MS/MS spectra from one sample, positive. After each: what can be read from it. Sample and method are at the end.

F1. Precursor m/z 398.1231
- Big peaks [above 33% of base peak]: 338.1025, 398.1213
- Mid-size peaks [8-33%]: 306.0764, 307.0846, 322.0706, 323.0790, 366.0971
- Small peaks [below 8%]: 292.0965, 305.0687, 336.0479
Mass differences fit CH4O to 366.0971, C2H4O2 to 338.1025. CE 27.5.

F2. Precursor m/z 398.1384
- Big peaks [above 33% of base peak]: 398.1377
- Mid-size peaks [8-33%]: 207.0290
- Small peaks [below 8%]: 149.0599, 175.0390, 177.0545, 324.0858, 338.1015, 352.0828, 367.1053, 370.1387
No annotation. CE 27.5.

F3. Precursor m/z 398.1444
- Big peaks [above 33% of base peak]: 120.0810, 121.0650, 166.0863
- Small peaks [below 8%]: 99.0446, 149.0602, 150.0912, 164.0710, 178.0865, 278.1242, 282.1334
Best ion formula, uncertain: C18H24NO9+. CE 27.5.
Annotated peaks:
  m/z 99.0446 C5H7O2+
  m/z 120.0810 C8H10N+
  m/z 121.0650 C8H9O+
  m/z 149.0602 C9H9O2+
  m/z 150.0912 C9H12NO+
  m/z 164.0710 C9H10NO2+
  m/z 166.0863 C9H12NO2+
  m/z 178.0865 C10H12NO2+
  m/z 278.1242 C11H20NO7+

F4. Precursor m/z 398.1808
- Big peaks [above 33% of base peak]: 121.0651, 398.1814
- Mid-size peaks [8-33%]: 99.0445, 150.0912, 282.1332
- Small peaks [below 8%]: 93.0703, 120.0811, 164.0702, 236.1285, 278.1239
Best ion formula, uncertain: C19H28NO8+. CE 27.5.
Annotated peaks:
  m/z 93.0703 C7H9+
  m/z 99.0445 C5H7O2+
  m/z 120.0811 C8H10N+
  m/z 121.0651 C8H9O+
  m/z 150.0912 C9H12NO+
  m/z 164.0702 C9H10NO2+
  m/z 236.1285 C13H18NO3+
  m/z 278.1239 C11H20NO7+
  m/z 282.1332 C14H20NO5+
  m/z 398.1814 C19H28NO8+ (precursor)

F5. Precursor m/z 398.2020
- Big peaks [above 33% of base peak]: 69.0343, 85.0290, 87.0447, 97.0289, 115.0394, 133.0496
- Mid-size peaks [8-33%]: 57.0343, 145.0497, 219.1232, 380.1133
[M+NH4]+ of C16H28O10; a weak lead is 3-Methyl-3-butenyl apiosyl-(1->6)-glucoside, C=C(C)CCOC1OC(COC2OCC(O)(CO)C2O)C(O)C(O)C1O or something close to it. CE 27.5.
Candidates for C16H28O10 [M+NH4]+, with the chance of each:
  3-Methyl-3-butenyl apiosyl-(1->6)-glucoside, C=C(C)CCOC1OC(COC2OCC(O)(CO)C2O)C(O)C(O)C1O 0.10
  none of these 0.90
Annotated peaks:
  m/z 57.0343 C3H5O+
  m/z 69.0343 C4H5O+
  m/z 85.0290 C4H5O2+
  m/z 87.0447 C4H7O2+
  m/z 97.0289 C5H5O2+
  m/z 115.0394 C5H7O3+
  m/z 133.0496 C5H9O4+
  m/z 145.0497 C6H9O4+
  m/z 219.1232 C10H19O5+

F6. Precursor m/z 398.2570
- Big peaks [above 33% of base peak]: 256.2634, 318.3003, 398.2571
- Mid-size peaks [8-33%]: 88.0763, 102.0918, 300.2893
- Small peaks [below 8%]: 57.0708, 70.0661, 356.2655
Best ion formula, uncertain: C18H40NO6S+. CE 27.5.
Candidates, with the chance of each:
  CCCCCCCCCCCCOCCN(CCO)CCOS(=O)(=O)O as [M+H]+ 0.17
  2-[bis(2-hydroxyethyl)amino]ethyl dodecyl sulfate, CCCCCCCCCCCCOS(=O)(=O)OCCN(CCO)CCO as [M+H]+ 0.04
  10-sulfooctadecaneperoxoic acid, CCCCCCCCC(CCCCCCCCC(=O)OO)S(=O)(=O)O as [M+NH4]+ 0.03
  none of these 0.76
Annotated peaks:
  m/z 70.0661 C4H8N+
  m/z 88.0763 C4H10NO+
  m/z 102.0918 C5H12NO+
  m/z 256.2634 C16H34NO+
  m/z 300.2893 C18H38NO2+ loss of H2O4S
  m/z 318.3003 C18H40NO3+ loss of SO3
  m/z 398.2571 C18H40NO6S+ (precursor)

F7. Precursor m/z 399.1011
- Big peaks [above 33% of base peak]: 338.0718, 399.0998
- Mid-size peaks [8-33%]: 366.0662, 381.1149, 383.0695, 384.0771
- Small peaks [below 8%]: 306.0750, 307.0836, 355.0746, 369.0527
Best ion formula, uncertain: C20H19N2O5S+. CE 27.5.
Candidates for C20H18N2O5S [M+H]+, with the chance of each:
  COc1cc(-c2nc(=S)c3c([nH]2)Oc2c(cccc2OC)C3)cc(OC)c1O 0.17
  none of these 0.83
Annotated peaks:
  m/z 306.0750 C18H12NO4+ loss of C2H7NOS
  m/z 307.0836 C18H13NO4+•
  m/z 338.0718 C18H14N2O3S+•
  m/z 355.0746 C18H15N2O4S+ loss of C2H4O
  m/z 366.0662 C19H14N2O4S+•
  m/z 369.0527 C18H13N2O5S+ loss of C2H6
  m/z 383.0695 C19H15N2O5S+ loss of CH4
  m/z 384.0771 C19H16N2O5S+•
  m/z 399.0998 C20H19N2O5S+ (precursor)

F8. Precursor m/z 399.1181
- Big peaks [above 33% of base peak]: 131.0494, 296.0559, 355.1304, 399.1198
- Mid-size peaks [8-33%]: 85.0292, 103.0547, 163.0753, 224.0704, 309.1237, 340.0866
Tentative formulas, best first: C20H19N2O7+ 0.48. Fragments with one fitting formula: 103.0547 C8H7+. CE 27.5.

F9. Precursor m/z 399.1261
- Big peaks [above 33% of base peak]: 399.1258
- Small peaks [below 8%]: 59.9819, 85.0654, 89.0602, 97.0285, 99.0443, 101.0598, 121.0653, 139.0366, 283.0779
Ion C16H24NaO10+, likely [M+Na]+ of C16H24O10; structure open. CE 27.5.
Candidates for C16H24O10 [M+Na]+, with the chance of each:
  Tuliposide D, C=C(CCO)C(=O)OCC1OC(OC(=O)C(=C)CCO)C(O)C(O)C1O 0.17
  CCOC(=O)CC1OCC2OC(O)C3OC(CC(=O)OCC)OC3C2O1 0.12
  CCOC1(COC(C)=O)OC(COC(C)=O)C(OC(C)=O)C1OC(C)=O 0.05
  none of these 0.66
Annotated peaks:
  m/z 85.0654 C5H9O+
  m/z 89.0602 C4H9O2+
  m/z 97.0285 C5H5O2+
  m/z 99.0443 C5H7O2+
  m/z 101.0598 C5H9O2+
  m/z 121.0653 C8H9O+
  m/z 139.0366 C5H8NaO3+
  m/z 283.0779 C11H16NaO7+
  m/z 399.1258 C16H24NaO10+ (precursor)

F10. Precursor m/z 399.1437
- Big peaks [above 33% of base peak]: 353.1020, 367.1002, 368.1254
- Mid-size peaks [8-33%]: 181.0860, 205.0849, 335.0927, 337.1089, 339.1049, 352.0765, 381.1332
Mass differences fit H2O to 381.1332, C2H6O to 353.1020. CE 27.5.

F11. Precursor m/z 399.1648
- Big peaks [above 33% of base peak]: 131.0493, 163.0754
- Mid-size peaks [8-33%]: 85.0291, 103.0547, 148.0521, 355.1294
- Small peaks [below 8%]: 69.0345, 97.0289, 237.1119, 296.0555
[M+H-H2O]+ of C19H28O10; a weak lead is COc1cc(C=CCO)ccc1OC(CO)COC1OC(CO)C(O)C(O)C1O or something close to it. CE 27.5.
Candidates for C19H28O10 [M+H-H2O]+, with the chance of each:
  COc1cc(C=CCO)ccc1OC(CO)COC1OC(CO)C(O)C(O)C1O 0.14
  COc1cc(C=CCOC(CO)COC2OC(CO)C(O)C(O)C2O)ccc1O 0.04
  none of these 0.82
Annotated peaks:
  m/z 69.0345 C4H5O+
  m/z 85.0291 C4H5O2+
  m/z 97.0289 C5H5O2+
  m/z 103.0547 C8H7+
  m/z 131.0493 C9H7O+
  m/z 148.0521 C9H8O2+•
  m/z 163.0754 C10H11O2+
  m/z 237.1119 C13H17O4+

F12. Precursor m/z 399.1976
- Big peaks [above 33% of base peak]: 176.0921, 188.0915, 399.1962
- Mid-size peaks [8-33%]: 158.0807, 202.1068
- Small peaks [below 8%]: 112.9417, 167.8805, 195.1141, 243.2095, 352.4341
Tentative formulas, best first: C15H31N2O10+ 0.34. CE 27.5.

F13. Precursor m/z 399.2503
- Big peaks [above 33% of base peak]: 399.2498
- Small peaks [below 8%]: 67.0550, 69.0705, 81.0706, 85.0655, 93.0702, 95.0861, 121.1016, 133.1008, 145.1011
Best ion formula, uncertain: C23H36NaO4+. CE 27.5.
Annotated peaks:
  m/z 67.0550 C5H7+
  m/z 69.0705 C5H9+
  m/z 81.0706 C6H9+
  m/z 85.0655 C5H9O+
  m/z 93.0702 C7H9+
  m/z 95.0861 C7H11+
  m/z 121.1016 C9H13+
  m/z 133.1008 C10H13+
  m/z 145.1011 C11H13+
  m/z 399.2498 C23H36NaO4+ (precursor)

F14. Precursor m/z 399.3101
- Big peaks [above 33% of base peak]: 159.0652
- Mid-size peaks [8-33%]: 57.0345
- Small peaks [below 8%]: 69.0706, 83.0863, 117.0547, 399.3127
Tentative formulas, best first: C23H43O5+ 0.74. The first would be C23H42O5 as [M+H]+. Under C23H43O5+: main product ions: 159.0652 C7H11O4+, 117.0547 C5H9O3+, 57.0345 C3H5O+. CE 27.5.

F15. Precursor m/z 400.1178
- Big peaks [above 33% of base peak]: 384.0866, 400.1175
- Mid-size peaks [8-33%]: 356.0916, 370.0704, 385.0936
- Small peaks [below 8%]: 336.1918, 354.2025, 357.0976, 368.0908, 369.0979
Tentative formulas, best first: C16H22N3O7S+ 0.16. Mass differences fit CH4O to 368.0908. CE 27.5.

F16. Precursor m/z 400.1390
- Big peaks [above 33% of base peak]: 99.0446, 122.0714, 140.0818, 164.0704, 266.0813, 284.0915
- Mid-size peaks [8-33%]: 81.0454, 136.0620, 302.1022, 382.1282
Mass differences fit H2O to 382.1282. Fragments with one fitting formula: 140.0818 C6H10N3O+, 136.0620 C5H6N5+, 122.0714 C6H8N3+, 99.0446 C5H7O2+, 81.0454 C4H5N2+. CE 27.5.

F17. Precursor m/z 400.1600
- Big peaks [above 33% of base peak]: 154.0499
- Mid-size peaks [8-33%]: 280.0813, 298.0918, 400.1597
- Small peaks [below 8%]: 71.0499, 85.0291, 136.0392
Best ion formula, uncertain: C18H26NO9+. CE 27.5.
Annotated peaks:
  m/z 71.0499 C4H7O+
  m/z 154.0499 C7H8NO3+
  m/z 280.0813 C13H14NO6+
  m/z 298.0918 C13H16NO7+
  m/z 400.1597 C18H26NO9+ (precursor)

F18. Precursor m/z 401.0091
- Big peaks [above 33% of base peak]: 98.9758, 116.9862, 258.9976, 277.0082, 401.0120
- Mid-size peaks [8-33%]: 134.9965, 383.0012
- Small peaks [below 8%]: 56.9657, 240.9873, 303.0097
Likely calcium adduct ion: CaC13H15NO9S+. CE 27.5.

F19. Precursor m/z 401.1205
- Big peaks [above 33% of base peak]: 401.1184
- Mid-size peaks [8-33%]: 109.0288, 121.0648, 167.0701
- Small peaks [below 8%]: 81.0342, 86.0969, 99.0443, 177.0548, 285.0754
Fragments with one fitting formula: 121.0648 C8H9O+, 109.0288 C6H5O2+, 99.0443 C5H7O2+, 86.0969 C5H12N+, 81.0342 C5H5O+. Possible markers: 86.0969 (leucine or isoleucine immonium). CE 27.5.

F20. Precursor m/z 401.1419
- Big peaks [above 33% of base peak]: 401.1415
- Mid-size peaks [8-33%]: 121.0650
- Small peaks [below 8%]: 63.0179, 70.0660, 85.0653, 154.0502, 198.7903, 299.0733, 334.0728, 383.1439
Fragments with one fitting formula: 154.0502 C7H8NO3+, 121.0650 C8H9O+, 85.0653 C5H9O+. CE 27.5.

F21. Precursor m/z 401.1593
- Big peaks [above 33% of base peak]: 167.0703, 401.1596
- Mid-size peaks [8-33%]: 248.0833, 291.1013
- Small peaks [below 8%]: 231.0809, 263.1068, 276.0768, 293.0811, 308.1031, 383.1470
Ion C22H25O7+, likely [M+H]+ of C22H24O7; structure open. CE 27.5.
Annotated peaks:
  m/z 167.0703 C9H11O3+
  m/z 248.0833 C17H12O2+•
  m/z 263.1068 C18H15O2+
  m/z 291.1013 C19H15O3+
  m/z 401.1596 C22H25O7+ (precursor)

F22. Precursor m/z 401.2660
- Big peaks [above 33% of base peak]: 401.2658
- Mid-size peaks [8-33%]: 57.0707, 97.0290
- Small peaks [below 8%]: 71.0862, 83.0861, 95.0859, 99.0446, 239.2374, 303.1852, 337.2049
Fragments with one fitting formula: 99.0446 C5H7O2+, 97.0290 C5H5O2+, 95.0859 C7H11+, 83.0861 C6H11+, 71.0862 C5H11+. CE 27.5.

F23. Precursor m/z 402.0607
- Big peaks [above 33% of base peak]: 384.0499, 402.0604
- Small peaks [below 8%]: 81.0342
Tentative formulas, best first: C14H16N3O9S+ 0.64. The first would be C14H15N3O9S as [M+H]+. Mass differences fit H2O to 384.0499. CE 27.5.

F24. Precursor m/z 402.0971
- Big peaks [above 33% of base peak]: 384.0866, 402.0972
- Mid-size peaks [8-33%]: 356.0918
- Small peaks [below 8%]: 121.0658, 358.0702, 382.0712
Best ion formula, uncertain: C21H18F2NO3S+. CE 27.5.
Candidates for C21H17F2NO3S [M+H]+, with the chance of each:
  O=C(O)c1ccccc1-c1sc(N2CCC(O)C2)cc1-c1cccc(F)c1F 0.14
  O=C(O)c1ccccc1-c1sc(N2CCOCC2)cc1-c1cccc(F)c1F 0.06
  none of these 0.80
Annotated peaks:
  m/z 356.0918 C20H16F2NOS+ loss of CH2O2
  m/z 384.0866 C21H16F2NO2S+ loss of H2O
  m/z 402.0972 C21H18F2NO3S+ (precursor)

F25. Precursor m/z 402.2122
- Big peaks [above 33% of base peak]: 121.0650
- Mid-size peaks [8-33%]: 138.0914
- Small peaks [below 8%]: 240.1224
Tentative formulas, best first: C19H32NO8+ 0.89. The first would be C19H28O8 as [M+NH4]+. Fragments with one fitting formula: 138.0914 C8H12NO+, 121.0650 C8H9O+. CE 27.5.

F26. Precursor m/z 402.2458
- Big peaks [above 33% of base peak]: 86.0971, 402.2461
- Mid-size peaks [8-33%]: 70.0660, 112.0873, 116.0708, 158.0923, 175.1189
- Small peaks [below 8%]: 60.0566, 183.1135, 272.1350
Ion C16H32N7O5+, likely [M+H]+ of C16H31N7O5; structure open. Class: Polypeptides. CE 27.5.
Candidates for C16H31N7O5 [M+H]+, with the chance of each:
  Asn-Leu-Arg, CC(C)CC(NC(=O)C(N)CC(N)=O)C(=O)NC(CCCN=C(N)N)C(=O)O 0.10
  asparagylisoleucylarginine, CCC(C)C(NC(=O)C(N)CC(N)=O)C(=O)NC(CCCN=C(N)N)C(=O)O 0.07
  none of these 0.83
Annotated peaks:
  m/z 70.0660 C4H8N+
  m/z 86.0971 C5H12N+
  m/z 112.0873 C5H10N3+
  m/z 116.0708 C5H10NO2+
  m/z 158.0923 C6H12N3O2+
  m/z 175.1189 C6H15N4O2+
  m/z 183.1135 C9H15N2O2+
  m/z 272.1350 C10H18N5O4+
  m/z 402.2461 C16H32N7O5+ (precursor)

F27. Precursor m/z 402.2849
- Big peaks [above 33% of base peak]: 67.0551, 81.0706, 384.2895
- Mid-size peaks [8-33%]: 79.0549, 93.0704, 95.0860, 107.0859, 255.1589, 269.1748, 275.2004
Ion C21H40NO6+, likely [M+NH4]+ of C21H36O6; structure open. CE 27.5.
Annotated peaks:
  m/z 67.0551 C5H7+
  m/z 79.0549 C6H7+
  m/z 81.0706 C6H9+
  m/z 93.0704 C7H9+
  m/z 95.0860 C7H11+
  m/z 107.0859 C8H11+
  m/z 255.1589 C14H23O4+
  m/z 269.1748 C15H25O4+
  m/z 275.2004 C18H27O2+

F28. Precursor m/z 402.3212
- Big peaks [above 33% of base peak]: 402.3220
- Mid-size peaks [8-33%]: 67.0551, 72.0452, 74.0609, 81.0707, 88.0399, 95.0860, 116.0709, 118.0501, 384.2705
Best ion formula, uncertain: C22H44NO5+. CE 27.5.
Annotated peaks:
  m/z 67.0551 C5H7+
  m/z 72.0452 C3H6NO+
  m/z 74.0609 C3H8NO+
  m/z 81.0707 C6H9+
  m/z 88.0399 C3H6NO2+
  m/z 95.0860 C7H11+
  m/z 116.0709 C5H10NO2+
  m/z 118.0501 C4H8NO3+
  m/z 402.3220 C22H44NO5+ (precursor)

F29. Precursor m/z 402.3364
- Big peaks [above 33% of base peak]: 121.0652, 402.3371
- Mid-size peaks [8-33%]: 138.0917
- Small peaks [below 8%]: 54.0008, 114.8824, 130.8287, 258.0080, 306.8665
Ion C26H44NO2+, likely [M+H]+ of C26H43NO2; structure open. CE 27.5.
Annotated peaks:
  m/z 121.0652 C8H9O+
  m/z 138.0917 C8H12NO+
  m/z 402.3371 C26H44NO2+ (precursor)

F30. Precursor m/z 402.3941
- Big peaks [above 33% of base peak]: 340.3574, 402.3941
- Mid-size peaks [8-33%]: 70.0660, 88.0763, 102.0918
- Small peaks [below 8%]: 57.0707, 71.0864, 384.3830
[M+H]+ of C24H51NO3; a weak lead is 2-[2-(2-hydroxyethoxy)ethyl-octadecylamino]ethanol, CCCCCCCCCCCCCCCCCCN(CCO)CCOCCO or something close to it. Class: Organonitrogen compounds. CE 27.5.
Candidates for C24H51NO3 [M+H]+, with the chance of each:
  2-[2-(2-hydroxyethoxy)ethyl-octadecylamino]ethanol, CCCCCCCCCCCCCCCCCCN(CCO)CCOCCO 0.64
  none of these 0.36
Annotated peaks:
  m/z 57.0707 C4H9+
  m/z 70.0660 C4H8N+
  m/z 88.0763 C4H10NO+
  m/z 102.0918 C5H12NO+
  m/z 340.3574 C22H46NO+ loss of C2H6O2
  m/z 384.3830 C24H50NO2+ loss of H2O
  m/z 402.3941 C24H52NO3+ (precursor)

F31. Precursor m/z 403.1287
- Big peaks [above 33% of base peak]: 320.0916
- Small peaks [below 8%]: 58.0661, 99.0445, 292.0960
Tentative formulas, best first: C23H19N2O5+ 0.64. The first would be C23H18N2O5 as [M+H]+. Under C23H19N2O5+: fragments: 320.0916 C19H14NO4+, 99.0445 C5H7O2+. CE 27.5.

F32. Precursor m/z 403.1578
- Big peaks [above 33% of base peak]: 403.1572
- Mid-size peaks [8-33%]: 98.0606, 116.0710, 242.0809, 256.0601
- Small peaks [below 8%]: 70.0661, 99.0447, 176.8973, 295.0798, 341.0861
Tentative formulas, best first: C20H21F2N4O3+ 0.80. The first would be C20H20F2N4O3 as [M+H]+. Under C20H21F2N4O3+: fragments: 242.0809 C14H12NO3+, 116.0710 C5H10NO2+, 99.0447 C5H7O2+, 98.0606 C5H8NO+, 70.0661 C4H8N+. CE 27.5.

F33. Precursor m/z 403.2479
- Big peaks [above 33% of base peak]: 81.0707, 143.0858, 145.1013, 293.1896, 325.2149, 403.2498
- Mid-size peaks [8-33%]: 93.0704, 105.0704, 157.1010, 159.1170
Ion C24H35O5+, likely [M+H]+ of C24H34O5; structure open. CE 27.5.
Annotated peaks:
  m/z 81.0707 C6H9+
  m/z 93.0704 C7H9+
  m/z 105.0704 C8H9+
  m/z 143.0858 C11H11+
  m/z 145.1013 C11H13+
  m/z 157.1010 C12H13+
  m/z 159.1170 C12H15+
  m/z 293.1896 C21H25O+
  m/z 403.2498 C24H35O5+ (precursor)

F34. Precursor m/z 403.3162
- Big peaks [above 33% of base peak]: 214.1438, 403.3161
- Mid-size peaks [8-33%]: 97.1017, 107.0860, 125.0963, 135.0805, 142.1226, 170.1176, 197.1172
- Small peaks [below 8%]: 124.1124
Tentative formulas, best first: C21H43N2O5+ 0.52. The first would be C21H42N2O5 as [M+H]+. Under C21H43N2O5+: fragments: 214.1438 C11H20NO3+, 197.1172 C11H17O3+, 170.1176 C9H16NO2+, 142.1226 C8H16NO+, 135.0805 C9H11O+, 125.0963 C8H13O+, 124.1124 C8H14N+, 107.0860 C8H11+, 97.1017 C7H13+. CE 27.5.

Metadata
Species named by the depositors: Coptis chinensis
Instrument: Q Exactive
Data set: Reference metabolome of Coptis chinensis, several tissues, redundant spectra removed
